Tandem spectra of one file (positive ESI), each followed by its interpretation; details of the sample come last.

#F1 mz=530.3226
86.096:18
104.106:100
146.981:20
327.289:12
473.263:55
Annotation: A weak lead: LPE 22:4, C27H48NO7P, [M+H]+. A better scan would help confirm this. Confidence 0.55. RT 13.4 min.
Annotated peaks: 86.096 C5H12N+; 104.106 C5H14NO+; 473.263 C24H42O7P+ (C3H7N lost)

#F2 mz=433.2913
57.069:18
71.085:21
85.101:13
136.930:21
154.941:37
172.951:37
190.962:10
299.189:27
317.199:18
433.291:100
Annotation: By mass alone: 85.101 C6H13+, 71.085 C5H11+, 57.069 C4H9+. No confident formula. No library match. RT 13.4 min.

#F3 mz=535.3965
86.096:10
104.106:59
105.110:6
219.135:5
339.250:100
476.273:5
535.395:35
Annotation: By mass alone: 104.106 C5H14NO+, 86.096 C5H12N+. Commonly read as 104.106 (choline), though other structures fit. No confident formula. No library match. RT 13.4 min.

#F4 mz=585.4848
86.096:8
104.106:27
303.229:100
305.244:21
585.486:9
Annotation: Tentatively 11-[(9Z,12Z)-octadeca-9,12-dienoyl]oxyoctadecanoic acid, CCCCCC=CCC=CCCCCCCCC(=O)OC(CCCCCCC)CCCCCCCCCC(=O)O or a related isomer (C36H66O4, [M+Na]+). Confidence 0.51. RT 13.4 min.
Chance of each structure for C36H66O4 [M+Na]+: FAHFA 36:2, CCCCCCCCC=CCCCCCCCC(=O)OC(C=CCCCCCCCC)CCCCCCC(=O)O (0.10); 12-[(9Z,12Z)-octadeca-9,12-dienoyl]oxyoctadecanoic acid, CCCCCC=CCC=CCCCCCCCC(=O)OC(CCCCCC)CCCCCCCCCCC(=O)O (0.10); 10-[(9Z,12Z)-octadeca-9,12-dienoyl]oxyoctadecanoic acid, CCCCCC=CCC=CCCCCCCCC(=O)OC(CCCCCCCC)CCCCCCCCC(=O)O (0.06); [(Z)-octadec-9-enoyl] (Z)-octadec-9-eneperoxoate, CCCCCCCCC=CCCCCCCCC(=O)OOC(=O)CCCCCCCC=CCCCCCCCC (0.05); 11-[(9Z,12Z)-octadeca-9,12-dienoyl]oxyoctadecanoic acid, CCCCCC=CCC=CCCCCCCCC(=O)OC(CCCCCCC)CCCCCCCCCC(=O)O (0.04); something else (0.65)
Annotated peaks: 303.229 C18H32NaO2+; 305.244 C18H34NaO2+; 585.486 precursor

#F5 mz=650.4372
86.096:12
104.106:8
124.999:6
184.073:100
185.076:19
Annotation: A weak lead: PC 25:1;O, C33H65NO9P, [M]+. Confidence 0.55. RT 13.5 min.
Annotated peaks: 86.096 C5H12N+; 104.106 C5H14NO+; 124.999 C2H6O4P+; 184.073 C5H15NO4P+

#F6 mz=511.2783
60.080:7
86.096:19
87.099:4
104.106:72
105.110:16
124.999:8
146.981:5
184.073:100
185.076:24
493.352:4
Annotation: By mass alone: 104.106 C5H14NO+, 86.096 C5H12N+, 60.080 C3H10N+. Commonly read as 104.106 (choline), though other structures fit. No confident formula. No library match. RT 13.5 min.

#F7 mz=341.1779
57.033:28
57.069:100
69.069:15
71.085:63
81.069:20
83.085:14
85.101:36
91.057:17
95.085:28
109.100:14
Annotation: By mass alone: 109.100 C8H13+, 95.085 C7H11+, 85.101 C6H13+, 83.085 C6H11+, 81.069 C6H9+, 71.085 C5H11+, 69.069 C5H9+, 57.069 C4H9+, 57.033 C3H5O+. Ranked ion formulas (unconfirmed): C18H29O4S+ (score 0.09, explains 93%). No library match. RT 13.5 min.

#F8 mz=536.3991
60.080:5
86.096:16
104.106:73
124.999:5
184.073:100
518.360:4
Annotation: By mass alone: 104.106 C5H14NO+, 86.096 C5H12N+, 60.080 C3H10N+. Commonly read as 104.106 (choline), though other structures fit. No confident formula. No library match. RT 13.6 min.

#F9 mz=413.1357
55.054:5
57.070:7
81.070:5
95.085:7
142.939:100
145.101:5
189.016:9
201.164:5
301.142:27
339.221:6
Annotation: By mass alone: 145.101 C11H13+, 95.085 C7H11+, 81.070 C6H9+, 57.070 C4H9+, 55.054 C4H7+. No confident formula. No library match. RT 13.6 min.

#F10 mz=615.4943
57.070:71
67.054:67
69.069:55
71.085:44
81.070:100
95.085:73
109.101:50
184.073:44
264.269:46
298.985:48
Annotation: By mass alone: 109.101 C8H13+, 95.085 C7H11+, 81.070 C6H9+, 71.085 C5H11+, 69.069 C5H9+, 67.054 C5H7+, 57.070 C4H9+. No confident formula. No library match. RT 13.7 min.

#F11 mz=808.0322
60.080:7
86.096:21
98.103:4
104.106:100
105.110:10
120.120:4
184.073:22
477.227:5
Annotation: By mass alone: 104.106 C5H14NO+, 86.096 C5H12N+, 60.080 C3H10N+. Commonly read as 104.106 (choline), though other structures fit. No confident formula. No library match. RT 13.7 min.

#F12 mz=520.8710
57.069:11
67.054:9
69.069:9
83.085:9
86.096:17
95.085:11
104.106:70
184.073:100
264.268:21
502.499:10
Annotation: By mass alone: 104.106 C5H14NO+, 95.085 C7H11+, 86.096 C5H12N+, 83.085 C6H11+, 69.069 C5H9+, 67.054 C5H7+, 57.069 C4H9+. Commonly read as 104.106 (choline), though other structures fit. No confident formula. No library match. RT 13.7 min.

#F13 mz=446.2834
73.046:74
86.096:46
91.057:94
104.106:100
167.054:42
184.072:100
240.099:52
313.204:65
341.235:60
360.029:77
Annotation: By mass alone: 104.106 C5H14NO+, 86.096 C5H12N+. Commonly read as 104.106 (choline), though other structures fit. No confident formula. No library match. RT 13.8 min.

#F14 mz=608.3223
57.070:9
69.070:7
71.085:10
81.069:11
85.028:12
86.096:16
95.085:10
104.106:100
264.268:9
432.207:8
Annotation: By mass alone: 104.106 C5H14NO+, 95.085 C7H11+, 86.096 C5H12N+, 85.028 C4H5O2+, 81.069 C6H9+, 71.085 C5H11+, 69.070 C5H9+, 57.070 C4H9+. Commonly read as 104.106 (choline), though other structures fit. No confident formula. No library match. RT 13.8 min.

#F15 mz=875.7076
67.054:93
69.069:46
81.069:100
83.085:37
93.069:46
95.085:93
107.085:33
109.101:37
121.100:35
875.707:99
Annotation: Best ion formula, uncertain: C55H96NaO6+. RT 13.8 min.
Annotated peaks: 67.054 C5H7+; 69.069 C5H9+; 81.069 C6H9+; 83.085 C6H11+; 93.069 C7H9+; 95.085 C7H11+; 107.085 C8H11+; 109.101 C8H13+; 121.100 C9H13+; 875.707 precursor

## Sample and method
Species: Homo sapiens
MS platform: Orbitrap Fusion Lumos
Preparation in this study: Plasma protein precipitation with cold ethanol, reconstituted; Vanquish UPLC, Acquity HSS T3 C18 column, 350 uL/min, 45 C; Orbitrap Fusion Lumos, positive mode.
Method: C18 HSS T3, positive mode
Material: plasma (NIST SRM 1950)
Extract: cold ethanol protein precipitation
Project: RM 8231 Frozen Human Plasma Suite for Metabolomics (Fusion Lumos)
